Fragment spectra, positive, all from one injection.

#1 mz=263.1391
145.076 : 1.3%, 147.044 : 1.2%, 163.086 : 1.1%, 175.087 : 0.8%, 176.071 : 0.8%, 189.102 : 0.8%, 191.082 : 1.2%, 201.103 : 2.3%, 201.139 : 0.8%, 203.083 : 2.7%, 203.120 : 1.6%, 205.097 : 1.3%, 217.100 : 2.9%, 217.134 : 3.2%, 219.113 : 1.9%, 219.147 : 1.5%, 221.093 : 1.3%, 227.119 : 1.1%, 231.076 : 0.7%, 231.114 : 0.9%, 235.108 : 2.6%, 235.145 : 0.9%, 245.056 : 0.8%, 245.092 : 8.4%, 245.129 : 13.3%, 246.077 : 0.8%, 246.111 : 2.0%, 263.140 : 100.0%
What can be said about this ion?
Ion formula C14H19N2O3+; adduct and structure open. tR 2.9 min.

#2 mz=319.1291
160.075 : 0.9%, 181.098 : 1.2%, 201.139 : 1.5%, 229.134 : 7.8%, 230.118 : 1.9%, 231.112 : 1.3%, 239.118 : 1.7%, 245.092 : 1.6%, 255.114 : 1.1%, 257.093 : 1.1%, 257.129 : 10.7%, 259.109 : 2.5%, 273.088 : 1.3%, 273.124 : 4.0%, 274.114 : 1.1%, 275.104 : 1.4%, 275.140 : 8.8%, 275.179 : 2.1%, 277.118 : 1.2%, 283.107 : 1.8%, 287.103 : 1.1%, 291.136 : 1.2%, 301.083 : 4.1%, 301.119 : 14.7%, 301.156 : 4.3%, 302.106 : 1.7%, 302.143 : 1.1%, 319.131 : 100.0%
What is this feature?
Neutral losses: H2O to 301.119, 2 H2O to 283.107, CO2 to 275.140, CH2O2 to 273.124. tR 2.8 min.

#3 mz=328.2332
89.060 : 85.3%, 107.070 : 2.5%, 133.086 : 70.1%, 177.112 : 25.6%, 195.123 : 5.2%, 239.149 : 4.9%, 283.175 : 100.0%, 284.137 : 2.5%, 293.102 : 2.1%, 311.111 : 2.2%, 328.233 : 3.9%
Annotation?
[M+NH4]+ of C14H30O7; best candidate, uncertain: CCOCCOCCOCCOCCOCCOCCO. Likely class: Organooxygen compounds. (p = 0.63). tR 2.9 min.
Peaks: m/z 328.233 C14H34NO7+ (precursor); m/z 283.175 C12H27O7+ (C2H7N lost); m/z 239.149 C10H23O6+ (C4H11NO lost); m/z 195.123 C8H19O5+; m/z 177.112 C8H17O4+; m/z 89.060 C4H9O2+
Structure candidates for C14H30O7 [M+NH4]+, most likely first: CCOCCOCCOCCOCCOCCOCCO, p=63%; other, p=37%

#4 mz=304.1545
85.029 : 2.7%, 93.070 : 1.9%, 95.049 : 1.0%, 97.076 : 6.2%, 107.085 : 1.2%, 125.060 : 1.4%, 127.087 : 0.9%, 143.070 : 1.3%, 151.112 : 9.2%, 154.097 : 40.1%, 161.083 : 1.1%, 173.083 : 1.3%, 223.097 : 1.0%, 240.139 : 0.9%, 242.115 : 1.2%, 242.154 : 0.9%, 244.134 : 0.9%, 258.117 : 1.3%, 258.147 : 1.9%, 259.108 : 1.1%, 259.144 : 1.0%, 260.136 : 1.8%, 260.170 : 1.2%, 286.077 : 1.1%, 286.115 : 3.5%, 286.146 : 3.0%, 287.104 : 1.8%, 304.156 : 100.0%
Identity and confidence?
Small ions: 154.097 C7H12N3O+, 151.112 C10H15O+, 97.076 C5H9N2+, 85.029 C4H5O2+. tR 2.9 min.

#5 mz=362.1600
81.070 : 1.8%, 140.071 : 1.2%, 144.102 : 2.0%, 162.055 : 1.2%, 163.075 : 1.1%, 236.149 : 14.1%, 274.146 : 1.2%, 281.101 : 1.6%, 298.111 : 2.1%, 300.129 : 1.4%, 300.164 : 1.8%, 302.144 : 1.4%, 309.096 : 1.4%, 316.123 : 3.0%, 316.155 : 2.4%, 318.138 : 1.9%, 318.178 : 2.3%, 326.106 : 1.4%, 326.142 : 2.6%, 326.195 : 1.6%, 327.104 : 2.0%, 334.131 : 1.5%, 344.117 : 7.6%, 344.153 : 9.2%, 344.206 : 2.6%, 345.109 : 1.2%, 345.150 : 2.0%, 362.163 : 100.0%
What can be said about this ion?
Neutral losses: CH2O2 to 316.155. Small ions: 144.102 C7H14NO2+, 140.071 C7H10NO2+, 81.070 C6H9+. tR 3.0 min.

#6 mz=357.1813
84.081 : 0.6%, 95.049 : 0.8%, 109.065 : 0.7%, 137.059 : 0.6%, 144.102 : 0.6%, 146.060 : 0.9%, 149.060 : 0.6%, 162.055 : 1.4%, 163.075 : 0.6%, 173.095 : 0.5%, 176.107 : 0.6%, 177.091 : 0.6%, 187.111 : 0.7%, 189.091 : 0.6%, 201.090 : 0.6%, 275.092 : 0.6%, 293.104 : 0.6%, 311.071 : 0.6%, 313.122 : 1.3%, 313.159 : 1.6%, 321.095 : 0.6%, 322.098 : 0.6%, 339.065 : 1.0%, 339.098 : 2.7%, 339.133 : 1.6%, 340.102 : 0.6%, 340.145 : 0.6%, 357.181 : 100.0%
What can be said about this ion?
Small ions: 144.102 C7H14NO2+, 109.065 C7H9O+, 95.049 C6H7O+, 84.081 C5H10N+. tR 2.8 min.

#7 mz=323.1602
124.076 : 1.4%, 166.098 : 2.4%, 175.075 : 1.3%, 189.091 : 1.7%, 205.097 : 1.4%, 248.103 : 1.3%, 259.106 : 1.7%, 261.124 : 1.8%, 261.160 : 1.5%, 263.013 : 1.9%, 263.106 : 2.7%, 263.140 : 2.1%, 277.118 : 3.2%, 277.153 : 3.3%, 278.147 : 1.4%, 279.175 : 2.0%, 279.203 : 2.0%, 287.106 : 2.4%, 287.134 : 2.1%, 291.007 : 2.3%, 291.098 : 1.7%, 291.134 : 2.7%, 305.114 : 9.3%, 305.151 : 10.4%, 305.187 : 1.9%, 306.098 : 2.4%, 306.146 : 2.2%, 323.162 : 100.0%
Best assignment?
Ion formula probably C16H23N2O5+. A better scan would help confirm this. tR 2.9 min.

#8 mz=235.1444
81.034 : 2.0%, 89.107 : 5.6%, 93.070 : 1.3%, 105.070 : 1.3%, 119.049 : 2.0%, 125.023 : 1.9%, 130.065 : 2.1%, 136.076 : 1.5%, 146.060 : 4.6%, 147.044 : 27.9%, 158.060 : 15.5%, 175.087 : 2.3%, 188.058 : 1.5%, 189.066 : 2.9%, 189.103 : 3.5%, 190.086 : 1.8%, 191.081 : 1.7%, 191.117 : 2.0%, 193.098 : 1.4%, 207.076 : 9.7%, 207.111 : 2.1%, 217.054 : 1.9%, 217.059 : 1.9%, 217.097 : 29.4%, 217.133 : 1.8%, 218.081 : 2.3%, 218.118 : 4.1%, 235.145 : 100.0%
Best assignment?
Ion C13H19N2O2+, likely [M+H]+ of C13H18N2O2; structure open. (p = 0.94). tR 2.6 min.
Peaks: m/z 235.145 C13H19N2O2+ (precursor); m/z 218.118 C13H16NO2+ (NH3 lost); m/z 217.133 C13H17N2O+ (H2O lost); m/z 193.098 C10H13N2O2+ (C3H6 lost); m/z 191.117 C11H15N2O+ (C2H4O lost); m/z 191.081 C10H11N2O2+ (C3H8 lost); m/z 190.086 C11H12NO2+ (C2H7N lost); m/z 175.087 C10H11N2O+ (C3H8O lost); m/z 158.060 C10H8NO+ (C3H11NO lost); m/z 147.044 C9H7O2+ (C4H12N2 lost); m/z 146.060 C9H8NO+ (C4H11NO lost); m/z 136.076 C8H10NO+ (C5H9NO lost); m/z 130.065 C9H8N+; m/z 119.049 C8H7O+; m/z 105.070 C8H9+; m/z 93.070 C7H9+; m/z 89.107 C4H13N2+; m/z 81.034 C5H5O+

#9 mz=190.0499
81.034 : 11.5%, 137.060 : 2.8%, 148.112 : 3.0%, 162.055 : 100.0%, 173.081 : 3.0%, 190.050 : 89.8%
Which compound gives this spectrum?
Likely Kynurenic acid, O=C(O)c1cc(=O)c2ccccc2[nH]1 (C10H7NO3, [M+H]+). (p = 0.76). tR 3.0 min.
Peaks: m/z 190.050 C10H8NO3+ (precursor); m/z 162.055 C9H8NO2+ (CO lost); m/z 81.034 C5H5O+
Structure candidates for C10H7NO3 [M+H]+, most likely first: Kynurenic acid, O=C(O)c1cc(=O)c2ccccc2[nH]1, p=76%; other, p=24%

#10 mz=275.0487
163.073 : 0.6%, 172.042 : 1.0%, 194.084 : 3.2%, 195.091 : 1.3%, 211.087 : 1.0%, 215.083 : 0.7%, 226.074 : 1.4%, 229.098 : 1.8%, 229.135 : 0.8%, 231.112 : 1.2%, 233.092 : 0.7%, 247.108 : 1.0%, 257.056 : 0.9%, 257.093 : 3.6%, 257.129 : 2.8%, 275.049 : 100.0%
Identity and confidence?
Ion formula C13H11N2O3S+; adduct and structure open. tR 3.0 min.

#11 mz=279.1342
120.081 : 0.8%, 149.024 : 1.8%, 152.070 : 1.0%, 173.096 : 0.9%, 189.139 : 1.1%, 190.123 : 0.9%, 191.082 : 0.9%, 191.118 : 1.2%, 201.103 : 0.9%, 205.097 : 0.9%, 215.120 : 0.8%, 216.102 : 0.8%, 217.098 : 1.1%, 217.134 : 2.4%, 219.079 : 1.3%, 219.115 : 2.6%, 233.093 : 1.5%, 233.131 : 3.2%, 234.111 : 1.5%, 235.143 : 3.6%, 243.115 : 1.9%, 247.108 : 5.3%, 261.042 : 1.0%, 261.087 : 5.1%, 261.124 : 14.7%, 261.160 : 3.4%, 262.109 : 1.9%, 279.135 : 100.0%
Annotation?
Ion C14H19N2O4+, likely [M+H]+ of C14H18N2O4; structure open. (p = 0.73). tR 2.9 min.
Peaks: m/z 279.135 C14H19N2O4+ (precursor); m/z 261.124 C14H17N2O3+ (H2O lost); m/z 247.108 C13H15N2O3+ (CH4O lost); m/z 235.143 C13H19N2O2+ (CO2 lost); m/z 233.093 C12H13N2O3+ (C2H6O lost); m/z 217.134 C13H17N2O+ (CH2O3 lost); m/z 217.098 C12H13N2O2+ (C2H6O2 lost); m/z 216.102 C13H14NO2+ (CH5NO2 lost); m/z 205.097 C11H13N2O2+ (C3H6O2 lost); m/z 201.103 C12H13N2O+ (C2H6O3 lost); m/z 191.118 C11H15N2O+ (C3H4O3 lost); m/z 191.082 C10H11N2O2+ (C4H8O2 lost); m/z 190.123 C12H16NO+ (C2H3NO3 lost); m/z 189.139 C12H17N2+ (C2H2O4 lost); m/z 173.096 C12H13O+; m/z 152.070 C8H10NO2+; m/z 149.024 C8H5O3+; m/z 120.081 C8H10N+

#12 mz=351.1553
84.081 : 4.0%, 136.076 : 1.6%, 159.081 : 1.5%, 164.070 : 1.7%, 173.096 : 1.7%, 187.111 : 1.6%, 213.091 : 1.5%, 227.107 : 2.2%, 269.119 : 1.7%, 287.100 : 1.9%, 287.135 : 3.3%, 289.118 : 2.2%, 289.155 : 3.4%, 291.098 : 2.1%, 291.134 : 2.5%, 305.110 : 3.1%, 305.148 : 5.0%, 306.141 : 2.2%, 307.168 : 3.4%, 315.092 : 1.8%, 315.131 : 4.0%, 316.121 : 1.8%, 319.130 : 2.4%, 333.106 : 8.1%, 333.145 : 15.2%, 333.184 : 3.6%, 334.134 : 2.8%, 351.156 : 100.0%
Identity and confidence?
Ion formula probably C17H23N2O6+. A better scan would help confirm this. tR 2.8 min.

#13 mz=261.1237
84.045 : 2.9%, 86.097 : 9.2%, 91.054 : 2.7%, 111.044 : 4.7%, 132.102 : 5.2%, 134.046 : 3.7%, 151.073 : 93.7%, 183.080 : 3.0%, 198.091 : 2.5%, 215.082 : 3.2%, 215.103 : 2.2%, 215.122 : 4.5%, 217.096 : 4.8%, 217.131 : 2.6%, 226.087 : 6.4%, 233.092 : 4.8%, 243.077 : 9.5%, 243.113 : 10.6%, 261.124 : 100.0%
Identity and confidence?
Ion formula C14H17N2O3+; adduct and structure open. A better scan would help confirm this. tR 2.6 min.

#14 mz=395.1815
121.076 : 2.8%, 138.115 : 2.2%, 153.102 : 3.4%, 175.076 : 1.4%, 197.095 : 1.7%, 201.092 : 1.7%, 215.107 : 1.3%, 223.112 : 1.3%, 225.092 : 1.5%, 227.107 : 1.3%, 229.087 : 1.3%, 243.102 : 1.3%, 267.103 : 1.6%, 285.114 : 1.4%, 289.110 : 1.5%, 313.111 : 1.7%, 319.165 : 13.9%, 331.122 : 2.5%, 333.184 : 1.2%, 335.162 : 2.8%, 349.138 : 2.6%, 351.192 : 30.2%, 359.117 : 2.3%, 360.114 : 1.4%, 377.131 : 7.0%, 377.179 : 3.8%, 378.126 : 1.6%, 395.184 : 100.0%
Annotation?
Candidate ion formulas, none certain: C19H27N2O7+ (46% of fragment height). If right, neutral C19H26N2O7, [M+H]+. Assuming C19H27N2O7+: fragments: 351.192 C18H27N2O5+, 319.165 C17H23N2O4+, 243.102 C15H15O3+, 227.107 C15H15O2+, 223.112 C16H15O+, 215.107 C14H15O2+, 201.092 C13H13O2+, 175.076 C11H11O2+, 153.102 C8H13N2O+, 121.076 C7H9N2+. Neutral losses: CO2 to 351.192. tR 2.7 min.

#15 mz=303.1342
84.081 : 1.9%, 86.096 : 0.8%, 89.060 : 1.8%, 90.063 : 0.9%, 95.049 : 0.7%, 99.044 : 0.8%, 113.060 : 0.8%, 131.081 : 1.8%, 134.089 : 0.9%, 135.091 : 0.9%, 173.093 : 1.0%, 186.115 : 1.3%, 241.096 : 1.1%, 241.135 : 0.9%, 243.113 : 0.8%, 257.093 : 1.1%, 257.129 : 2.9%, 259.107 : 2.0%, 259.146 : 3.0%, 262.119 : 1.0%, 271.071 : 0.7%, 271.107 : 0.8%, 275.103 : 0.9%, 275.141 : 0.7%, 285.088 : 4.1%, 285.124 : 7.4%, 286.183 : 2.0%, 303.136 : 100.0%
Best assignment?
Ion formula C16H19N2O4+; adduct and structure open. (p = 0.95). tR 2.9 min.
Peaks: m/z 303.136 C16H19N2O4+ (precursor); m/z 275.103 C14H15N2O4+ (C2H4 lost); m/z 271.107 C15H15N2O3+ (CH4O lost); m/z 262.119 C15H18O4+•; m/z 259.107 C14H15N2O3+ (C2H4O lost); m/z 257.129 C15H17N2O2+ (CH2O2 lost); m/z 243.113 C14H15N2O2+ (C2H4O2 lost); m/z 241.096 C14H13N2O2+ (C2H6O2 lost); m/z 186.115 C12H14N2+•; m/z 173.093 C7H13N2O3+; m/z 135.091 C8H11N2+; m/z 131.081 C5H11N2O2+; m/z 113.060 C6H9O2+; m/z 99.044 C5H7O2+; m/z 95.049 C6H7O+; m/z 86.096 C5H12N+; m/z 84.081 C5H10N+

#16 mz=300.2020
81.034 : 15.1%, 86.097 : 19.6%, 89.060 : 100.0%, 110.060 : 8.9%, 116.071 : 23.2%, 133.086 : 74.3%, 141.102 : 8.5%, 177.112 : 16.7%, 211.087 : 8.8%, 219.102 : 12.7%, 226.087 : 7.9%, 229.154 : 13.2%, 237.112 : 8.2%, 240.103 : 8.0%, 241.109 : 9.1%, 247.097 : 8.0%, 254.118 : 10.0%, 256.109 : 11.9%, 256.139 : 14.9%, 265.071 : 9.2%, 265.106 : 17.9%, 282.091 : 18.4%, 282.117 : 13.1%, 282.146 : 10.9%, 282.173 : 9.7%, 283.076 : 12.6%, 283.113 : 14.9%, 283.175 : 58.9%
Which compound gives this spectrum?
Ion formula probably C12H30NO7+. (p = 0.87). tR 3.0 min.
Peaks: m/z 283.175 C12H27O7+ (NH3 lost); m/z 256.139 C9H22NO7+ (C3H8 lost); m/z 89.060 C4H9O2+; m/z 81.034 C5H5O+

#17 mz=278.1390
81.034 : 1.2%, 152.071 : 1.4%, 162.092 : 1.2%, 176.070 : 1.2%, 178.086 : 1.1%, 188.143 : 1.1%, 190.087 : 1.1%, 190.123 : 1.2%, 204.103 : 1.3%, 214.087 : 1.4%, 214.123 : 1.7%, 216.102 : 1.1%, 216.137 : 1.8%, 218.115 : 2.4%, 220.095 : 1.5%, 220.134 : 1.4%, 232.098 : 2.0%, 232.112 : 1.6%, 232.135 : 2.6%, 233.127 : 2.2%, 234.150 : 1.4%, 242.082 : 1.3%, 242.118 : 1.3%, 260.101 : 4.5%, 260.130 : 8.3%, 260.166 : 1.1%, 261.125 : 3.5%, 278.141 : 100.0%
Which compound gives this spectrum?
Neutral losses: 2 H2O to 242.118, CO2 to 234.150, C2H6O to 232.098, CH2O2 + H2O to 214.123. Small ions: 152.071 C8H10NO2+, 81.034 C5H5O+. tR 2.9 min.

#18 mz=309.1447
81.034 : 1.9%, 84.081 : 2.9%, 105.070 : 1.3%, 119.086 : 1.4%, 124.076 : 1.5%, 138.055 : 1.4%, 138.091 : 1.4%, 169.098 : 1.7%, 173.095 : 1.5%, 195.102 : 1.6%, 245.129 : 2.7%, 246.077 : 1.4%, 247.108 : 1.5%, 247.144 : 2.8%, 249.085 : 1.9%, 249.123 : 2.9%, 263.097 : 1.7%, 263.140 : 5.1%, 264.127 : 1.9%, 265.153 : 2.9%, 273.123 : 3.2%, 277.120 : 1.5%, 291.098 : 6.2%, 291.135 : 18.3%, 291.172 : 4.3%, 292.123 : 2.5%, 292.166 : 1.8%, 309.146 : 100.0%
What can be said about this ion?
Ion formula C15H21N2O5+; adduct and structure open. A better scan would help confirm this. tR 2.7 min.

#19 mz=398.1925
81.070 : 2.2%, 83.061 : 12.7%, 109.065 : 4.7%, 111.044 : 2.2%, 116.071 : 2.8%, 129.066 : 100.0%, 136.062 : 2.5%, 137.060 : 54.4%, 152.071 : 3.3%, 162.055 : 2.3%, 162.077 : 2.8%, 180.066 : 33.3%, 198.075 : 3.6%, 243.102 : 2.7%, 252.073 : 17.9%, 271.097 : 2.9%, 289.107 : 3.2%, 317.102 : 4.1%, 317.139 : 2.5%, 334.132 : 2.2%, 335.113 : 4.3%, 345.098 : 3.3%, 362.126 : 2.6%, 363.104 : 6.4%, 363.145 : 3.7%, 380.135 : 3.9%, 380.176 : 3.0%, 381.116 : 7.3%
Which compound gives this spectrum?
Candidate ion formulas, none certain: C18H28N3O7+ (59% of fragment height). Small ions: 137.060 C8H9O2+, 129.066 C5H9N2O2+, 83.061 C4H7N2+. tR 2.8 min.

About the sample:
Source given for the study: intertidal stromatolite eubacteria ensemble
Acquired on: Q Exactive
Study design: Dissolved organic matter in water from an intertidal stromatolite barrage pool was profiled at ten flagged sites over two days. The data pair with extracts of stromatolite substrate cores from the same site. Site S9 is marine water.
Sample metadata: setting: stromatolite barrage pool; method: C18 reverse phase, positive ESI, Q Exactive; site: S5; material: pool water (dissolved organic matter)
Dataset: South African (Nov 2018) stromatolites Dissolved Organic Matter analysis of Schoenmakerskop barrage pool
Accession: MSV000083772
